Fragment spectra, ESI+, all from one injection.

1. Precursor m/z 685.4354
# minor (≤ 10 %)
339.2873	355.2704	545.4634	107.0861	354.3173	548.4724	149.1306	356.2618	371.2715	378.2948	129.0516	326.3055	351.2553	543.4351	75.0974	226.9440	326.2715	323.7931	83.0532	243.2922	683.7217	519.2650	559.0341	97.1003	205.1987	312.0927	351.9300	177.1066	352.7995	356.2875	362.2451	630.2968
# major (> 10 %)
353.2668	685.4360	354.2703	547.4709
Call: Ion formula probably C42H63NaO4P+. This ion alone may not settle the call. Elutes at 8.5 min.

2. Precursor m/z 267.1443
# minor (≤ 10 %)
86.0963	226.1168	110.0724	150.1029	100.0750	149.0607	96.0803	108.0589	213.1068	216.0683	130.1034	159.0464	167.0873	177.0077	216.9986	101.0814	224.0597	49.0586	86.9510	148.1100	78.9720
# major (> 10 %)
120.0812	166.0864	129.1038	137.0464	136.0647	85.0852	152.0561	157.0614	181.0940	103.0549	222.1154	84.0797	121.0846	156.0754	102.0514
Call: Small ions: 120.0812 C8H10N+, 103.0549 C8H7+, 96.0803 C6H10N+, 86.0963 C5H12N+, 84.0797 C5H10N+. Commonly read as 120.0812 (phenylalanine immonium), though other structures fit. Elutes at 0.8 min.

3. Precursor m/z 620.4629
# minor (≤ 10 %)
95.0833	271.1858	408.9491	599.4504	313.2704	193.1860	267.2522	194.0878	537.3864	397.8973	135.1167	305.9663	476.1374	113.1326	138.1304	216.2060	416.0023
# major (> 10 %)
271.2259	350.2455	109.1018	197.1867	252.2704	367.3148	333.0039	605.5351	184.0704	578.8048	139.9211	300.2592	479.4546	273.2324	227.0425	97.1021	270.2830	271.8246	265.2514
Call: C33H67NO7P+; most likely C33H66NO7P as [M+H]+. No structure assigned. Class: Glycerophospholipids. Elutes at 9.1 min.
Fragment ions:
m/z 537.3864 C28H58O7P+ loss of C5H9N
m/z 350.2455 C17H37NO4P+
m/z 313.2704 C19H37O3+
m/z 271.2259 C16H31O3+
m/z 265.2514 C18H33O+
m/z 135.1167 C10H15+
m/z 113.1326 C8H17+
m/z 109.1018 C8H13+
m/z 97.1021 C7H13+

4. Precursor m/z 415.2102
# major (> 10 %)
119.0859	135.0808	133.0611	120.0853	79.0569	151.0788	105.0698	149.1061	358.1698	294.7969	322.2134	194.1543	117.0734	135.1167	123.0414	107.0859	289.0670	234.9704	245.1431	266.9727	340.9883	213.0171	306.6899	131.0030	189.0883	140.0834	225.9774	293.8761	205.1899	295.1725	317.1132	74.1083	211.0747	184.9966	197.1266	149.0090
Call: Ion formula probably C24H31O6+. Some main peaks are unassigned, so the spectrum may be mixed. Elutes at 6.3 min.

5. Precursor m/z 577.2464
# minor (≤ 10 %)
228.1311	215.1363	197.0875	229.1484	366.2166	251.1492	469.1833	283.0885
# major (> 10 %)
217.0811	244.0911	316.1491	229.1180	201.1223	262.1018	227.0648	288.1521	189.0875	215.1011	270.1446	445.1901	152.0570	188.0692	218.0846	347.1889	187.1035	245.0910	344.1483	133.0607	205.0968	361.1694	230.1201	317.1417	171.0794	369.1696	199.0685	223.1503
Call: C22H37N6O12+; most likely C22H36N6O12 as [M+H]+. No structure assigned. A better scan would help confirm this. Elutes at 0.6 min.
Fragment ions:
m/z 369.1696 C11H25N6O8+
m/z 344.1483 C19H22NO5+
m/z 316.1491 C13H22N3O6+
m/z 283.0885 C7H15N4O8+
m/z 270.1446 C12H20N3O4+
m/z 262.1018 C9H16N3O6+
m/z 245.0910 C13H13N2O3+
m/z 244.0911 C9H14N3O5+
m/z 228.1311 C5H18N5O5+
m/z 227.0648 C9H11N2O5+
m/z 223.1503 C6H19N6O3+
m/z 215.1011 C9H15N2O4+
m/z 205.0968 C11H13N2O2+
m/z 201.1223 C9H17N2O3+
m/z 197.0875 C4H13N4O5+
m/z 188.0692 C11H10NO2+
m/z 171.0794 C12H11O+
m/z 152.0570 C5H6N5O+
m/z 133.0607 C4H9N2O3+

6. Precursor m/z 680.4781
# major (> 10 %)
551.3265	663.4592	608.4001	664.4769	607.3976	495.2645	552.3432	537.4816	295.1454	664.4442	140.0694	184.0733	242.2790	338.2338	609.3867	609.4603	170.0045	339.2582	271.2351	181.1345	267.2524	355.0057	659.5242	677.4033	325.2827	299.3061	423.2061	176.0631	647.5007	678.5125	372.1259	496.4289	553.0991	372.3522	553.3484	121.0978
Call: Likely Tris(2,4-di-tert-butylphenyl)phosphate, CC(C)(C)c1ccc(OP(=O)(Oc2ccc(C(C)(C)C)cc2C(C)(C)C)Oc2ccc(C(C)(C)C)cc2C(C)(C)C)c(C(C)(C)C)c1 (C42H63O4P, [M+NH4]+). Elutes at 9.0 min.

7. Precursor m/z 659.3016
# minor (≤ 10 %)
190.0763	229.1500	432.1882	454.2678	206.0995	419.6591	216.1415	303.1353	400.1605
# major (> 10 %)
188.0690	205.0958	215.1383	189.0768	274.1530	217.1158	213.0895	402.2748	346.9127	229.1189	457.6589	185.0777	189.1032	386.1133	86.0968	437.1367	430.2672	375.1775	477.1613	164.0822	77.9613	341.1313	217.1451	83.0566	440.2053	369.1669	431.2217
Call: Small ions: 86.0968 C5H12N+. Elutes at 2.4 min.

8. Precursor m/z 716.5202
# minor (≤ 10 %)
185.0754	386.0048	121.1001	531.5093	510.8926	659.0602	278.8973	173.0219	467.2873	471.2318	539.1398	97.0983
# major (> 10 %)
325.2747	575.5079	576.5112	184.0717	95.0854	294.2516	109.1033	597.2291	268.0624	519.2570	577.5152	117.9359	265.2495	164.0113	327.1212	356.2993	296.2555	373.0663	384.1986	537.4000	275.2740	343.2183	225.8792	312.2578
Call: Ion formula probably C39H75NO8P+. Elutes at 8.6 min.
Fragment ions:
m/z 576.5112 C33H71NO4P+
m/z 531.5093 C36H67O2+
m/z 296.2555 C18H34NO2+
m/z 275.2740 C20H35+
m/z 265.2495 C18H33O+
m/z 184.0717 C5H15NO4P+
m/z 121.1001 C9H13+
m/z 95.0854 C7H11+

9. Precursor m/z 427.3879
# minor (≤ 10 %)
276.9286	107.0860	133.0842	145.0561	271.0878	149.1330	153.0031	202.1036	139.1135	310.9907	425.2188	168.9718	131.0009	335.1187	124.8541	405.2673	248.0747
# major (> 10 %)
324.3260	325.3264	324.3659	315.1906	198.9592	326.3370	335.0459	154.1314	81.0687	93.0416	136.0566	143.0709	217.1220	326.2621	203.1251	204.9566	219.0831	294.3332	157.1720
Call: Ion formula probably C25H51N2O3+. Some main peaks are unassigned, so the spectrum may be mixed. Elutes at 7.4 min.

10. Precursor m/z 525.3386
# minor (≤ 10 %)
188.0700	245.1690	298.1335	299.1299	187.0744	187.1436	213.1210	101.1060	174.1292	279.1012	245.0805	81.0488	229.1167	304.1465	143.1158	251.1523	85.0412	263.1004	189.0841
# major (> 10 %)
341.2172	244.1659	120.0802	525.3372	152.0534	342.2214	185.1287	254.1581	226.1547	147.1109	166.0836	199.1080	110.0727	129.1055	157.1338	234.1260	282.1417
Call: Small ions: 157.1338 C8H17N2O+, 120.0802 C8H10N+, 101.1060 C5H13N2+. Commonly read as 120.0802 (phenylalanine immonium), though other structures fit. Elutes at 0.9 min.

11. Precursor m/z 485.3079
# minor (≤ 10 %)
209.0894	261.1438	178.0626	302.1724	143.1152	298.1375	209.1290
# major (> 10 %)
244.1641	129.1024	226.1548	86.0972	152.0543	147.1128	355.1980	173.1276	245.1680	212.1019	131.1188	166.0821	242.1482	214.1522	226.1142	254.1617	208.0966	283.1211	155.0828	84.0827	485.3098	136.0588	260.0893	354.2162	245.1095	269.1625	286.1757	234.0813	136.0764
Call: Small ions: 136.0764 C8H10NO+, 131.1188 C6H15N2O+, 86.0972 C5H12N+. Commonly read as 86.0972 (leucine or isoleucine immonium), though other structures fit. Elutes at 0.6 min.

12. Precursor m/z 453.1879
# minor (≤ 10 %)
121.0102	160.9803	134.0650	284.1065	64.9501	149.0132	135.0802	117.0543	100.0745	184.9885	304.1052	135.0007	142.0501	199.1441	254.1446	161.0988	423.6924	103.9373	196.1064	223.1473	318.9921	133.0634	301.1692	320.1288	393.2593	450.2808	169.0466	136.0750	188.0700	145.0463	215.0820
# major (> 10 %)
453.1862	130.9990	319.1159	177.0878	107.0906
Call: Ion formula probably C24H30NaO7+. This ion alone may not settle the call. Elutes at 5.8 min.

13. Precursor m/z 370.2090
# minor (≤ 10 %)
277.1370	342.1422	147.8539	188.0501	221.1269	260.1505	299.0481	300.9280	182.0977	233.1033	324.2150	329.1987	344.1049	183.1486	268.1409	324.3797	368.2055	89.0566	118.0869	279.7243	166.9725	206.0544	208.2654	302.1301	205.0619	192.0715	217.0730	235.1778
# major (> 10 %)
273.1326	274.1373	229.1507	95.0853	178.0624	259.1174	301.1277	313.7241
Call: Small ions: 118.0869 C5H12NO2+, 95.0853 C7H11+. Elutes at 5.3 min.

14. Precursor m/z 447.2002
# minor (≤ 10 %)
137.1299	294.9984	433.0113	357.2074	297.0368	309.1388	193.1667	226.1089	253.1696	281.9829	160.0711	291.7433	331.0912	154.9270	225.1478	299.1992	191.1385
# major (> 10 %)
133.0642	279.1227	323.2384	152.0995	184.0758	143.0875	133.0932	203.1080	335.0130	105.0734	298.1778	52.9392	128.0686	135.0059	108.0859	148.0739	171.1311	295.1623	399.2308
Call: Ion formula probably C24H31O8+. Elutes at 5.8 min.
Fragment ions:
m/z 357.2074 C22H29O4+ loss of C2H2O4
m/z 299.1992 C20H27O2+
m/z 279.1227 C15H19O5+
m/z 225.1478 C13H21O3+
m/z 133.0642 C9H9O+

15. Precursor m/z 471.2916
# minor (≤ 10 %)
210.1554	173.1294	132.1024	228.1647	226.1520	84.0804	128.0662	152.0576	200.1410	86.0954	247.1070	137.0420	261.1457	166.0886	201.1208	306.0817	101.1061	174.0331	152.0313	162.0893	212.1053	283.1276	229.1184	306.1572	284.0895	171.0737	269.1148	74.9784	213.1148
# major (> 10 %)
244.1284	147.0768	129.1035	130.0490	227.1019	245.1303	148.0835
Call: C21H39N6O6+; most likely C21H38N6O6 as [M+H]+. No structure assigned. A better scan would help confirm this. Elutes at 0.5 min.
Possible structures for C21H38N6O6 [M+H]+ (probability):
CC(C)C(NC(=O)C(N)CCCCN)C(=O)N1CCCC1C(=O)NC(CCC(N)=O)C(=O)O (in silico): 0.14
something else: 0.86
Fragment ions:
m/z 283.1276 C13H19N2O5+
m/z 247.1070 C13H15N2O3+
m/z 244.1284 C10H18N3O4+
m/z 226.1520 C6H20N5O4+
m/z 212.1053 C14H14NO+
m/z 210.1554 C6H20N5O3+
m/z 200.1410 C14H18N+
m/z 147.0768 C5H11N2O3+
m/z 132.1024 C6H14NO2+
m/z 130.0490 C5H8NO3+
m/z 101.1061 C5H13N2+
m/z 86.0954 C5H12N+
m/z 84.0804 C5H10N+

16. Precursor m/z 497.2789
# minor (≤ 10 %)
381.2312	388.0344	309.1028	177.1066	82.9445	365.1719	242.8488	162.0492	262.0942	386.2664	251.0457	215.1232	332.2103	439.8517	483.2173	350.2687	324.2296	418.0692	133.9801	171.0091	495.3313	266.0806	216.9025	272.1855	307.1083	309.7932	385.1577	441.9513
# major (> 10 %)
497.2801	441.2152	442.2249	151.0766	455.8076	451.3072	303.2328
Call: Ion formula probably C28H43NaO4P+. This ion alone may not settle the call. Elutes at 8.3 min.

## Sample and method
Species named by the depositors: Homo sapiens
Instrument: maXis
Preparation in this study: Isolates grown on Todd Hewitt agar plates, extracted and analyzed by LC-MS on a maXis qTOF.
This injection: material: clinical isolate from cystic fibrosis patient; medium: Todd Hewitt agar
Title: CF Strains Todd Hewitt Agar
Accession: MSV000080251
